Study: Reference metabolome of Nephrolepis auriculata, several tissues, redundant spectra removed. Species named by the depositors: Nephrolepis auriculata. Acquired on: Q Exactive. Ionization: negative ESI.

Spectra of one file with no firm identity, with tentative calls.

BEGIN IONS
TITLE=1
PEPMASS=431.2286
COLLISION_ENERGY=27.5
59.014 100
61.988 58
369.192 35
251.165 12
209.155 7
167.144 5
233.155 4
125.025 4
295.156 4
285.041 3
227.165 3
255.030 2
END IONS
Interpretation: Neutral losses: C6H12O6 to 251.165. By mass alone: 59.014 C2H3O2-. No formula scored well. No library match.

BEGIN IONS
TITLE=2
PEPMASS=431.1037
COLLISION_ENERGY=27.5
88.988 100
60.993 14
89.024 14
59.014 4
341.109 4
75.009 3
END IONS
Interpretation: Ranked ion formulas (unconfirmed): C18H25O8P2- (90% of fragment height); C19H19N4O6S- (93% of fragment height). Top candidate: [M-H]- of C18H26O8P2. Under C18H25O8P2-: peaks explained: 89.024 C3H5O3-, 88.988 C2HO4-, 60.993 CHO3-, 59.014 C2H3O2-. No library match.

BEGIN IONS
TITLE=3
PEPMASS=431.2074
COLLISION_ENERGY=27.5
125.025 100 C6H5O3-
431.208 71 precursor
387.218 17 C23H31O5- (CO2 lost)
301.217 14 C20H29O2-
57.035 13 C3H5O-
123.045 13 C7H7O2-
261.186 11 C17H25O2-
81.035 10 C5H5O-
303.197 9 C19H27O3-
259.207 8 C18H27O-
345.207 7
83.014 6 C4H3O2-
343.228 6 C22H31O3- (C2O4 lost)
195.175 5 C13H23O-
219.175 5 C15H23O-
347.186 5
327.197 4
126.028 3
121.066 3
167.035 3
305.175 3
149.024 3
165.056 3
388.221 3
273.223 2
65.003 2
389.196 2
235.206 2
59.014 2
302.220 2
END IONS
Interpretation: Tentative composition C24H31O7-.

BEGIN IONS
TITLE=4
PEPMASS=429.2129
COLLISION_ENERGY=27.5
59.014 100 C2H3O2-
265.087 8
71.014 3
75.009 2
89.025 2
101.025 2
END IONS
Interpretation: Likely formula C21H34O9 ([M-H]-, ion C21H33O9-).

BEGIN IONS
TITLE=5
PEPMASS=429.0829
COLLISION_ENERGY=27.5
93.035 100 C6H5O-
119.050 81 C8H7O-
279.103 65
191.072 56 C11H11O3-
75.009 54 C2H3O3-
163.040 45 C9H7O3-
173.061 25 C11H9O2-
163.077 24 C10H11O2-
203.072 23 C12H11O3-
327.087 21
175.041 20 C10H7O3-
177.056 20 C10H9O3-
147.045 18 C9H7O2-
145.030 17 C9H5O2-
145.066 17 C10H9O-
223.076 17
297.112 16
261.092 15 C18H13O2-
117.035 12 C8H5O-
97.030 11 C5H5O2-
159.045 10 C10H7O2-
237.092 9 C16H13O2-
280.106 9
143.050 9 C10H7O-
193.051 7 C10H9O4-
265.087 7 C17H13O3-
225.092 7 C15H13O2-
211.077 6 C14H11O2-
69.035 6 C4H5O-
118.999 6 C3H3O5-
149.062 5 C9H9O2-
161.062 5 C10H9O2-
239.109 5
251.107 5
133.066 5 C9H9O-
134.037 5
END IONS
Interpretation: Tentative composition C21H17O10-.

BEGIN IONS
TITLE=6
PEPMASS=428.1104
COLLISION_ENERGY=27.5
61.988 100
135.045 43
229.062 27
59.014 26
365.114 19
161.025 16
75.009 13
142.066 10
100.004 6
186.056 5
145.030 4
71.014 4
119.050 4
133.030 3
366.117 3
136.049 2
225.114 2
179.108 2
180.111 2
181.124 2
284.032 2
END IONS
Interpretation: Likely metal adduct ion.

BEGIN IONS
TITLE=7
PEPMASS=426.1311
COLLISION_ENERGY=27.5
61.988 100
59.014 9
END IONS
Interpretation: By mass alone: 59.014 C2H3O2-. Ranked ion formulas (unconfirmed): C21H20N3O7- (94% of fragment height). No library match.

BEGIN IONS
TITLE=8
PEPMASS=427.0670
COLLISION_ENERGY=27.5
307.061 100 C18H11O5-
93.035 66 C6H5O-
145.030 47 C9H5O2-
187.040 43 C11H7O3-
325.072 38 C18H13O6-
59.014 33 C2H3O2-
75.009 20 C2H3O3-
265.051 17 C16H9O4-
339.087 16
116.929 16
383.077 16
71.014 12 C3H3O2-
253.087 12
159.045 12 C10H7O2-
308.064 12
214.027 11
186.032 11
73.030 8 C3H5O2-
297.076 7
279.066 7 C17H11O4-
326.075 7
237.056 7 C15H9O3-
239.071 6 C15H11O3-
213.019 6
161.060 6 C10H9O2-
205.050 5 C11H9O4-
263.071 5
235.076 5
146.033 5
101.024 5 C4H5O3-
225.055 5 C14H9O3-
163.039 4
267.065 4
203.035 4
185.024 4
119.051 4
END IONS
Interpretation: Tentative composition C21H15O10-.

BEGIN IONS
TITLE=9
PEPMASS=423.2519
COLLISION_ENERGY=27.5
255.233 100 C16H31O2-
423.252 18 precursor
78.959 14 O3P-
167.012 12 C4H8O5P-
256.237 11
110.985 10 CH4O4P-
185.022 2
END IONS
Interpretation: [M-H]- of C20H41O7P; a weak lead is CCCCCCCCCCCCCCCC(=O)OCC(O)COP(=O)(O)OC or something close to it. Likely class: Glycerophospholipids.
Ranked candidates for C20H41O7P [M-H]-: CCCCCCCCCCCCCCCC(=O)OCC(O)COP(=O)(O)OC 56% | CCCCCCCCCCCCCCCC(=O)OC(CO)COP(=O)(O)OC (in silico) 4% | (2-methoxy-3-phosphonooxypropyl) hexadecanoate, CCCCCCCCCCCCCCCC(=O)OCC(COP(=O)(O)O)OC 4% | none of these 36%

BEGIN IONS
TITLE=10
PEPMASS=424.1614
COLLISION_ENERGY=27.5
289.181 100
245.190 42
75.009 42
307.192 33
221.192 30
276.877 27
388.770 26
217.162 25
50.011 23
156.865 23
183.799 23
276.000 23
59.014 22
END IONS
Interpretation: By mass alone: 75.009 C2H3O3-, 59.014 C2H3O2-. No formula scored well. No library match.

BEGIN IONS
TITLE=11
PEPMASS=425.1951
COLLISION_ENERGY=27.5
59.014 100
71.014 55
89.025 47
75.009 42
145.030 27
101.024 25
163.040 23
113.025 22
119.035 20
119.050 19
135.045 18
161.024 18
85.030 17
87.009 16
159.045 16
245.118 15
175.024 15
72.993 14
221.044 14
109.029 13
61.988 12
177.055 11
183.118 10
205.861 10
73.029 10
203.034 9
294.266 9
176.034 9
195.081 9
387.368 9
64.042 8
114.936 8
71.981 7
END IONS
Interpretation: By mass alone: 119.035 C4H7O4-, 113.025 C5H5O3-, 109.029 C6H5O2-, 101.024 C4H5O3-, 89.025 C3H5O3-, 87.009 C3H3O3-, 85.030 C4H5O2-, 75.009 C2H3O3-, 72.993 C2HO3-, 71.014 C3H3O2-, 59.014 C2H3O2-. Possible markers: 113.025 (hexuronic acid or hexose fragment), 89.025 (lactate). No formula scored well. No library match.

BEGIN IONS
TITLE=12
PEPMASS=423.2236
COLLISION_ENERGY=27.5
291.181 100 C14H27O6-
71.014 49 C3H3O2-
101.025 48 C4H5O3-
59.014 34 C2H3O2-
85.030 26 C4H5O2-
161.046 23 C6H9O5-
73.030 19 C3H5O2-
113.025 19 C5H5O3-
423.223 19 precursor
83.014 12 C4H3O2-
89.024 11 C3H5O3-
99.009 9 C4H3O3-
292.184 8
72.993 5 C2HO3-
55.019 5 C3H3O-
57.035 4 C3H5O-
159.030 4
95.014 4
87.009 3
97.030 3
131.035 2
END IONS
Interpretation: [M-H]- of C19H36O10; a weak lead is CCCCCCCCOC1OC(COC2OCC(O)C(O)C2O)C(O)C(O)C1O or something close to it.

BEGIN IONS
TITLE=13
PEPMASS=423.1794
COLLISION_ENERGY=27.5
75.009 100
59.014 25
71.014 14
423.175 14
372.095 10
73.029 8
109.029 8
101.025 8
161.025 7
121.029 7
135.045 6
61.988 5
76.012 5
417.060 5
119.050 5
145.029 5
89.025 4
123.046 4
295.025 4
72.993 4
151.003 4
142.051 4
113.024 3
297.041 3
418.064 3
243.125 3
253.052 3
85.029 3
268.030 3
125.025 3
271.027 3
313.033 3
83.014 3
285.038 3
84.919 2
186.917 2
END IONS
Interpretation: By mass alone: 121.029 C7H5O2-, 101.025 C4H5O3-, 75.009 C2H3O3-, 73.029 C3H5O2-, 71.014 C3H3O2-, 59.014 C2H3O2-. No formula scored well. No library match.

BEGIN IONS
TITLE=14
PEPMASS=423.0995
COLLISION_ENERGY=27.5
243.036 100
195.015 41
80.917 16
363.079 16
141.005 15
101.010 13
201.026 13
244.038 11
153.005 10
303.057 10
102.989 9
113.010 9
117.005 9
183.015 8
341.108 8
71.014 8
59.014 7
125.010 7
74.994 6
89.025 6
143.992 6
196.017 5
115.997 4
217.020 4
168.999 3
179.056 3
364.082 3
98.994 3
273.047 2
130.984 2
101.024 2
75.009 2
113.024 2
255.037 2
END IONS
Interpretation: Neutral losses: C2H4O2 to 363.079, C6H12O6 to 243.036. By mass alone: 89.025 C3H5O3-, 71.014 C3H3O2-, 59.014 C2H3O2-. No formula scored well. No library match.

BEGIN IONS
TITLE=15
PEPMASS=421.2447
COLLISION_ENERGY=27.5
59.014 100 C2H3O2-
END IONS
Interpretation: Tentative composition C20H37O9-.

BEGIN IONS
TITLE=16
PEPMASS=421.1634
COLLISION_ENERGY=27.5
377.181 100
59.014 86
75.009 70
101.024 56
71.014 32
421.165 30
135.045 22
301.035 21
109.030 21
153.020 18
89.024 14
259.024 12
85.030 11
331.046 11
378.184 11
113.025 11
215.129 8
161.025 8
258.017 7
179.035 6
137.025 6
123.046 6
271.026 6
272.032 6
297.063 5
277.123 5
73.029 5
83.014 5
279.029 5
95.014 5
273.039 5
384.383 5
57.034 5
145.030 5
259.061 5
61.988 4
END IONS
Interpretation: By mass alone: 123.046 C7H7O2-, 113.025 C5H5O3-, 109.030 C6H5O2-, 101.024 C4H5O3-, 89.024 C3H5O3-, 85.030 C4H5O2-, 83.014 C4H3O2-, 75.009 C2H3O3-, 73.029 C3H5O2-, 71.014 C3H3O2-, 59.014 C2H3O2-. No formula scored well. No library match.
